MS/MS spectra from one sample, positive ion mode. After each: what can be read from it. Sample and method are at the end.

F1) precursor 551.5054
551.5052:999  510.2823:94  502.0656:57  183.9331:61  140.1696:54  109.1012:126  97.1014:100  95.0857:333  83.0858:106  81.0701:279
By mass alone: 109.1012 C8H13+, 97.1014 C7H13+, 95.0857 C7H11+, 83.0858 C6H11+, 81.0701 C6H9+. Formula candidates: C35H67O4+ 0.40. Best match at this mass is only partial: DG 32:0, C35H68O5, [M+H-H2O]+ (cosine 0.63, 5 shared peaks). RT = 6.1 min

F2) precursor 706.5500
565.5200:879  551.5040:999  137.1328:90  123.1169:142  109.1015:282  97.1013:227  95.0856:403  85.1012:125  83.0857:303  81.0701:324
By mass alone: 137.1328 C10H17+, 123.1169 C9H15+, 109.1015 C8H13+, 97.1013 C7H13+, 95.0856 C7H11+, 85.1012 C6H13+, 83.0857 C6H11+, 81.0701 C6H9+. Formula candidates: C38H76NO10+ 0.12. RT = 5.6 min

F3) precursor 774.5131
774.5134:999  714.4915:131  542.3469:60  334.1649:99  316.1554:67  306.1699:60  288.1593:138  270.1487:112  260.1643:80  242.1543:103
Losses from the precursor: C2H4O2 to 714.4915. RT = 6.0 min

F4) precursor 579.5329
579.5356:999(precursor)  447.3418:41  123.1168:146(C9H15+)  111.1170:133(C8H15+)  109.1013:231(C8H13+)  97.1013:195(C7H13+)  95.0856:455(C7H11+)  85.1014:178(C6H13+)  83.0856:229(C6H11+)  81.0701:370(C6H9+)
Likely formula C37H72O5 ([M+H-H2O]+, ion C37H71O4+). Class: Glycerolipids. RT = 5.2 min

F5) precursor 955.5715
955.5706:999(precursor)  893.2520:61  657.5042:273  639.1707:59  578.2275:55(C31H39KO8+•)  391.7129:53  230.0839:48  156.9070:54
Tentatively CC(C)(C)c1cc(CCC(=O)OCC(CO)(COC(=O)CCc2cc(C(C)(C)C)c(O)c(C(C)(C)C)c2)COC(=O)CCc2cc(C(C)(C)C)c(O)c(C(C)(C)C)c2)cc(C(C)(C)C)c1O (C56H84O10, [M+K]+). Another ion of the same compound would help confirm this. RT = 6.0 min

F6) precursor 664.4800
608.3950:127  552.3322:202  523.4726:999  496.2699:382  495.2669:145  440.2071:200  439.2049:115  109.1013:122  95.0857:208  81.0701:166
By mass alone: 109.1013 C8H13+, 95.0857 C7H11+, 81.0701 C6H9+. RT = 5.5 min

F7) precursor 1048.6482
1048.6533:999(precursor)  804.4755:140  732.4842:84  707.4339:191  594.3461:98  481.2634:198  391.2689:293  365.2540:54  320.2307:90  127.0389:61(C6H7O3+)
Tentatively CC(C)CCCCCCCC(O)CC(=O)NC(CCC(=O)O)C(=O)NC(CC(C)C)C(=O)NC(CC(C)C)C(=O)NC(C(=O)NC(CC(=O)O)C(=O)NC(CC(C)C)C(=O)NC(CC(C)C)C(=O)O)C(C)C or a related isomer (C51H91N7O14, [M+Na]+). RT = 5.3 min.
Ranked candidates for C51H91N7O14 [M+Na]+: CC(C)CCCCCCCC(O)CC(=O)NC(CCC(=O)O)C(=O)NC(CC(C)C)C(=O)NC(CC(C)C)C(=O)NC(C(=O)NC(CC(=O)O)C(=O)NC(CC(C)C)C(=O)NC(CC(C)C)C(=O)O)C(C)C: 0.51; not listed: 0.49

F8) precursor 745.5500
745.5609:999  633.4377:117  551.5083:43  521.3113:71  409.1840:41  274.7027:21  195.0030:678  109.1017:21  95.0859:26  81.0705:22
Formula candidates: C40H78N2O8P+ 0.45. RT = 7.5 min

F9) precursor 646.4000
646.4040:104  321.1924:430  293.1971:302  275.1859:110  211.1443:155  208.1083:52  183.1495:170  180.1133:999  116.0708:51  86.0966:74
By mass alone: 116.0708 C5H10NO2+, 86.0966 C5H12N+. RT = 2.8 min

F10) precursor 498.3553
384.2735:33  356.2813:32  254.2477:107(C16H32NO+)  237.2221:36  226.1193:32  115.0867:999(C5H11N2O+)  102.0552:300(C4H8NO2+)  84.0445:146(C4H6NO+)
Likely formula C26H47N3O6 ([M+H]+, ion C26H48N3O6+). RT = 5.1 min

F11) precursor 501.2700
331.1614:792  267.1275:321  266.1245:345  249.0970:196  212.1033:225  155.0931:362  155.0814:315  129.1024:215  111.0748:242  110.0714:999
By mass alone: 155.0931 C6H11N4O+, 129.1024 C6H13N2O+, 110.0714 C5H8N3+. RT = 1.6 min

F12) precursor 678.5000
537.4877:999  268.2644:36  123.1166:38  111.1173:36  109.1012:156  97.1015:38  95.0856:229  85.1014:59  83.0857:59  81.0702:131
By mass alone: 109.1012 C8H13+, 95.0856 C7H11+, 85.1014 C6H13+, 83.0857 C6H11+, 81.0702 C6H9+. RT = 6.1 min

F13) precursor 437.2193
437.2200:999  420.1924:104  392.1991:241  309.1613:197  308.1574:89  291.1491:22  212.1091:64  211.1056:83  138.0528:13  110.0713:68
Losses from the precursor: NH3 to 420.1924, CH3NO to 392.1991. By mass alone: 110.0713 C5H8N3+. Formula candidates: C19H34N4NaO4S+ 0.21. RT = 1.2 min

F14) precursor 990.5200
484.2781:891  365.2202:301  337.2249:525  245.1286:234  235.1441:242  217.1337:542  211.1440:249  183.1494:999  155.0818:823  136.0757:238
By mass alone: 155.0818 C7H11N2O2+, 136.0757 C8H10NO+. RT = 2.9 min

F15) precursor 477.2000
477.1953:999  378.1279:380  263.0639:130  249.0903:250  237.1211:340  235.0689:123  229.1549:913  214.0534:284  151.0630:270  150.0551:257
No confident match or formula. RT = 1.5 min

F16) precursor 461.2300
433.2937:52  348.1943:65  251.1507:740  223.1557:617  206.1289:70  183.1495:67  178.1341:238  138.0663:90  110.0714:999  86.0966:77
By mass alone: 138.0663 C6H8N3O+, 110.0714 C5H8N3+, 86.0966 C5H12N+. Formula candidates: C25H29N6O3+ 0.18. RT = 2.3 min

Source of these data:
Organism or sample type: Bacillus subtilis
Instrument: Q Exactive
Preparation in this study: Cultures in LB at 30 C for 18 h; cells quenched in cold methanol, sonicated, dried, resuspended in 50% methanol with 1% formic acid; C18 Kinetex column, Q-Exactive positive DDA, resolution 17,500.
Sample: medium: LB
Dataset: Bacilus subtilis fungus interaction II
